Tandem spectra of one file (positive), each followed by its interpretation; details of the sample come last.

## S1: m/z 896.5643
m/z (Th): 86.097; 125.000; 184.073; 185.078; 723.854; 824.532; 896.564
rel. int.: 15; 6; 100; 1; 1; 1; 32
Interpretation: Tentative composition C48H83NO12P+. Likely class: Glycerophospholipids. Estimated probability 0.72. Elutes at 13.4 min.
Annotated peaks: 896.564 C48H83NO12P+ (precursor); 125.000 C2H6O4P+; 86.097 C5H12N+

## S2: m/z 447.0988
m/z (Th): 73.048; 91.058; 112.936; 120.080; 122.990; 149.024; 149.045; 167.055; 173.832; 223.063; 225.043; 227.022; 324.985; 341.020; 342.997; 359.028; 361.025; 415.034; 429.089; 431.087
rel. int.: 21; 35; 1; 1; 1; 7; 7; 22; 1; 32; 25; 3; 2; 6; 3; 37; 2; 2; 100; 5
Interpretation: Likely siloxane background ion. Estimated probability 0.95. Elutes at 13.4 min.

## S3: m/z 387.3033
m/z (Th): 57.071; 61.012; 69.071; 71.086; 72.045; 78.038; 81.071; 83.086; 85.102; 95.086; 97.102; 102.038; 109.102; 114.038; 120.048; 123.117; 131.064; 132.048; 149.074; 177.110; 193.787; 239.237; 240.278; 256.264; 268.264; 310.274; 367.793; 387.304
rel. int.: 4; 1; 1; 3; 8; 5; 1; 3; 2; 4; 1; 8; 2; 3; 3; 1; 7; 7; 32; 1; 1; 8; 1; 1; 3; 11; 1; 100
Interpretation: C21H43N2O2S+; most likely C21H42N2O2S as [M+H]+. No structure assigned. Estimated probability 0.79. Elutes at 13.4 min.
Annotated peaks: 387.304 C21H43N2O2S+ (precursor); 310.274 C19H36NO2+ (loss of C2H7NS); 268.264 C17H34NO+; 239.237 C16H31O+; 149.074 C5H13N2OS+; 132.048 C5H10NOS+; 131.064 C5H11N2S+; 120.048 C4H10NOS+; 114.038 C5H8NS+; 109.102 C8H13+; 102.038 C4H8NS+; 97.102 C7H13+; 95.086 C7H11+; 85.102 C6H13+; 83.086 C6H11+; 78.038 C2H8NS+; 72.045 C3H6NO+; 71.086 C5H11+; 57.071 C4H9+
Chance of each structure for C21H42N2O2S [M+H]+: CCCCCCCCCCCCCCCC(=O)NCCC(=O)NCCS (in silico) (0.14); something else (0.86)

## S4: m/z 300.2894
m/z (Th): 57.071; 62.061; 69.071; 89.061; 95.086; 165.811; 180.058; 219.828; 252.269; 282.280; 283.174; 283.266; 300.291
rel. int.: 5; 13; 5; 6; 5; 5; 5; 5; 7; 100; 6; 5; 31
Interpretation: C18H38NO2+; most likely C18H37NO2 as [M+H]+. No structure assigned. Estimated probability 0.77. Elutes at 13.4 min.
Annotated peaks: 300.291 C18H38NO2+ (precursor); 282.280 C18H36NO+ (loss of H2O); 252.269 C17H34N+ (loss of CH4O2); 95.086 C7H11+; 69.071 C5H9+; 62.061 C2H8NO+; 57.071 C4H9+
Chance of each structure for C18H37NO2 [M+H]+: 3-hydroxytridecanoyl amylamine, CCCCCCCCCCC(O)CC(=O)NCCCCC (0.25); 3-dehydro-sphinganine, CCCCCCCCCCCCCCCC(=O)C(N)CO (0.11); something else (0.64)

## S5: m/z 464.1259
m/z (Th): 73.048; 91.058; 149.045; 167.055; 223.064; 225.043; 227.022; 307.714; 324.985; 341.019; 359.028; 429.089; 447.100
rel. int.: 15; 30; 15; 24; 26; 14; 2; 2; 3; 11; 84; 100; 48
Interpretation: Likely siloxane background ion. Estimated probability 0.95. Elutes at 13.4 min.

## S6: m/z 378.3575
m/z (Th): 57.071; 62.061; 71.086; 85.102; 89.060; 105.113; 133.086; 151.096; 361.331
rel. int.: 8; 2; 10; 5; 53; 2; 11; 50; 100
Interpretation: C21H48NO4+; most likely C21H44O4 as [M+NH4]+. No structure assigned. Estimated probability 0.95. Elutes at 13.4 min.
Annotated peaks: 151.096 C6H15O4+; 85.102 C6H13+; 71.086 C5H11+; 57.071 C4H9+
Chance of each structure for C21H44O4 [M+NH4]+: 2-[2-(2-pentadecoxyethoxy)ethoxy]ethanol, CCCCCCCCCCCCCCCOCCOCCOCCO (0.45); CCC(C)CCCCCCCCCCCOCCOCCOCCO (in silico) (0.03); something else (0.52)

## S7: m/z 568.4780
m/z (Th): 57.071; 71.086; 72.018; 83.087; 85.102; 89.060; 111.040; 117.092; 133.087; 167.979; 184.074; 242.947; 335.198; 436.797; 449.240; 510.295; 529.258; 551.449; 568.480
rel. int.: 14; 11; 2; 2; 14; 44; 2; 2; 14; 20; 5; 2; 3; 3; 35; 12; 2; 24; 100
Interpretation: Tentatively CCCCCCCCCCCCCCCCOCCOCCOCCOCCOCCOCCOCCO or a related isomer (C30H62O8, [M+NH4]+). Estimated probability 0.56. Elutes at 13.4 min.
Annotated peaks: 568.480 C30H66NO8+ (precursor); 117.092 C6H13O2+; 85.102 C6H13+; 83.087 C6H11+; 71.086 C5H11+; 57.071 C4H9+
Chance of each structure for C30H62O8 [M+NH4]+: CCCCCCCCCCCCCCCCOCCOCCOCCOCCOCCOCCOCCO (0.56); CCCCCCCCCCCCOCCOCCOCCOCCOCCOCCOCCOCCCC (0.06); CCCCCCCCOCCOCCOCCOCCOCCOCCOCCOCCCCCCCC (0.05); something else (0.33)

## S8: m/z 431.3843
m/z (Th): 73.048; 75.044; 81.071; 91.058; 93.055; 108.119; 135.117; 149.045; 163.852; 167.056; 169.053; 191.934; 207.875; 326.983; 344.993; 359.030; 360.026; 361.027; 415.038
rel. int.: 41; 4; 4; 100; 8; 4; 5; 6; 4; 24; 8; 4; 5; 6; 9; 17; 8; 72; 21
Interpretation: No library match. No formula scored well. Low-mass fragments fit 149.045 C5H9O5+, 135.117 C10H15+, 93.055 C3H9O3+. Elutes at 13.4 min.

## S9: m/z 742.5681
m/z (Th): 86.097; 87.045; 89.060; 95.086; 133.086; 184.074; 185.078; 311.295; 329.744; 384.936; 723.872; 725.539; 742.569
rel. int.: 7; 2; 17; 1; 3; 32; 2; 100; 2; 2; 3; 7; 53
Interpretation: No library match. No formula scored well. Low-mass fragments fit 89.060 C4H9O2+, 86.097 C5H12N+. Commonly read as 89.060 (polyethylene glycol unit), though other structures fit. Elutes at 13.5 min.

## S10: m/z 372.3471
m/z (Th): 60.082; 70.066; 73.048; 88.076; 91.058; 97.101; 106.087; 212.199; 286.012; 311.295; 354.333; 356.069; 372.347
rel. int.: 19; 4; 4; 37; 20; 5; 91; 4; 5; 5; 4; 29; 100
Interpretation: [M+H]+ of C22H45NO3; probably N,N-bis(2-hydroxyethyl)octadecanamide, CCCCCCCCCCCCCCCCCC(=O)N(CCO)CCO or a near isomer. Likely class: Fatty Acyls. Estimated probability 0.74. Elutes at 13.5 min.
Annotated peaks: 372.347 C22H46NO3+ (precursor); 311.295 C20H39O2+ (loss of C2H7NO); 106.087 C4H12NO2+; 97.101 C7H13+; 88.076 C4H10NO+; 70.066 C4H8N+; 60.082 C3H10N+
Chance of each structure for C22H45NO3 [M+H]+: N,N-bis(2-hydroxyethyl)octadecanamide, CCCCCCCCCCCCCCCCCC(=O)N(CCO)CCO (0.74); something else (0.26)

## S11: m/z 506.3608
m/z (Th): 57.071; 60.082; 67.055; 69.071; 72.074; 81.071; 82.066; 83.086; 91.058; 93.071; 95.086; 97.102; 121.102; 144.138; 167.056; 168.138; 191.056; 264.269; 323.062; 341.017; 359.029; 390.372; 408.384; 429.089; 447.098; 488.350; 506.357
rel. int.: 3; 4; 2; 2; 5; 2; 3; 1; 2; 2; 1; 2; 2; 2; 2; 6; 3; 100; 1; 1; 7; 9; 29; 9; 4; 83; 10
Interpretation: Probably CerP 26:1;O2, C26H52NO6P, as [M+H]+. Estimated probability 0.80. Elutes at 13.5 min.
Annotated peaks: 506.357 C26H53NO6P+ (precursor); 488.350 C26H51NO5P+ (loss of H2O); 408.384 C26H50NO2+ (loss of H3PO4); 264.269 C18H34N+; 168.138 C10H18NO+; 60.082 C3H10N+

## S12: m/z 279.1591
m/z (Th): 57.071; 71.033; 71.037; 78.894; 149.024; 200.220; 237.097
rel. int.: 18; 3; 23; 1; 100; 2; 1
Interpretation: Tentatively Dibutyl phthalate, CCCCOC(=O)c1ccccc1C(=O)OCCCC or a related isomer (C16H22O4, [M+H]+). Likely class: Benzene and substituted derivatives. Estimated probability 0.52. Elutes at 13.5 min.
Annotated peaks: 149.024 C8H5O3+; 57.071 C4H9+
Chance of each structure for C16H22O4 [M+H]+: Dibutyl phthalate, CCCCOC(=O)c1ccccc1C(=O)OCCCC (0.52); Diisobutyl phthalate, CC(C)COC(=O)c1ccccc1C(=O)OCC(C)C (0.14); MEHP, CCCCC(CC)COC(=O)c1ccccc1C(=O)O (0.04); something else (0.30)

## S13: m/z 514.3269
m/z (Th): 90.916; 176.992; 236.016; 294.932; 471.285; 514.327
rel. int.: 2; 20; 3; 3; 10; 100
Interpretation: Tentative composition C25H50NNaO6P+. Estimated probability 0.77. Elutes at 13.5 min.
Annotated peaks: 514.327 C25H50NNaO6P+ (precursor); 471.285 C23H45NaO6P+ (loss of C2H5N); 176.992 C3H7NaO5P+

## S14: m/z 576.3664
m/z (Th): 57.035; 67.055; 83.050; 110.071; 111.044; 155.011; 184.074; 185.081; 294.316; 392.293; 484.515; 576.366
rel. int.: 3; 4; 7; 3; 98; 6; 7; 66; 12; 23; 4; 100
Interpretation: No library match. Candidate ion formulas, none certain: C29H55NO8P+ (87% of fragment height). Low-mass fragments fit 111.044 C6H7O2+, 83.050 C5H7O+. Elutes at 13.5 min.

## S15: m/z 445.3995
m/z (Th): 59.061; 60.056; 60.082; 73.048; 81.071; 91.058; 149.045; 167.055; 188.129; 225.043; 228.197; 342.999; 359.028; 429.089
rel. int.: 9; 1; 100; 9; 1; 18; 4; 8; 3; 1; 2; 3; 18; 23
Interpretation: Likely siloxane background ion. Estimated probability 0.95. Elutes at 13.5 min.

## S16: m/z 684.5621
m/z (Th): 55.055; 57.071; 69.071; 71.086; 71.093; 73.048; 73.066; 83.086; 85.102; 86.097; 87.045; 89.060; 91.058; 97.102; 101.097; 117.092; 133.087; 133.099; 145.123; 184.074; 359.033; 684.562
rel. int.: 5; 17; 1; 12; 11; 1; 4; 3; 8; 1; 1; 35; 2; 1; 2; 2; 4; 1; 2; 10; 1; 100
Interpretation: Tentatively CCCCCCCCCCCCCCCCCCOCCOCCOCCOCCOCCOCCOCCOCCOCCO or a related isomer (C36H74O10, [M+NH4]+). Likely class: Organooxygen compounds. Estimated probability 0.59. Elutes at 13.5 min.
Annotated peaks: 684.562 C36H78NO10+ (precursor); 145.123 C8H17O2+; 117.092 C6H13O2+; 101.097 C6H13O+; 97.102 C7H13+; 85.102 C6H13+; 83.086 C6H11+; 73.066 C4H9O+; 71.086 C5H11+; 57.071 C4H9+; 55.055 C4H7+
Chance of each structure for C36H74O10 [M+NH4]+: CCCCCCCCCCCCCCCCCCOCCOCCOCCOCCOCCOCCOCCOCCOCCO (0.59); something else (0.41)

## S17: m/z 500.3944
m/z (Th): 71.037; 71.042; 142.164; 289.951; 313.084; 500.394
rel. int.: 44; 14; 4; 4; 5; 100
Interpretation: Tentative composition C28H54NO6+. This scan alone may not settle the call. Estimated probability 0.79. Elutes at 13.5 min.

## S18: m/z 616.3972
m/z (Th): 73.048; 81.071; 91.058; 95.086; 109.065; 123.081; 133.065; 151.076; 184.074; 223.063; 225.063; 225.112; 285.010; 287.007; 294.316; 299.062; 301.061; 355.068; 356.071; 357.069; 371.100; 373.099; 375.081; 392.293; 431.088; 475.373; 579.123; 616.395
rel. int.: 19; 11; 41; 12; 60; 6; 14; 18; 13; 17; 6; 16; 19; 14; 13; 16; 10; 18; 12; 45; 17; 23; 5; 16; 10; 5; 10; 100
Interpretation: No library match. No formula scored well. Low-mass fragments fit 123.081 C8H11O+, 109.065 C7H9O+, 95.086 C7H11+, 81.071 C6H9+. Elutes at 13.5 min.

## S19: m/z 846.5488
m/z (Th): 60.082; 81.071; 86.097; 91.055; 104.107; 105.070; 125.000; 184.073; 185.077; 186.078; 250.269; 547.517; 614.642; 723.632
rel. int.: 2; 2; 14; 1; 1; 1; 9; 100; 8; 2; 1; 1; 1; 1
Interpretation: Tentatively the lipid PC 36:4;O4 (C44H80NO12P, [M+H]+). Estimated probability 0.51. Elutes at 13.6 min.
Annotated peaks: 125.000 C2H6O4P+; 86.097 C5H12N+

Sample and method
Source: Mus musculus
Acquired on: Q Exactive
Extract: chloroform lipid extract, 3x diluted
Genotype: wild type
Method: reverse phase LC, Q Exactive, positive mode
Material: whole brain
Study: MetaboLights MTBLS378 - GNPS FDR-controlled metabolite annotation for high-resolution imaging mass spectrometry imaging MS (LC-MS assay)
Keywords: GNPS Metabolomics MetaboLights
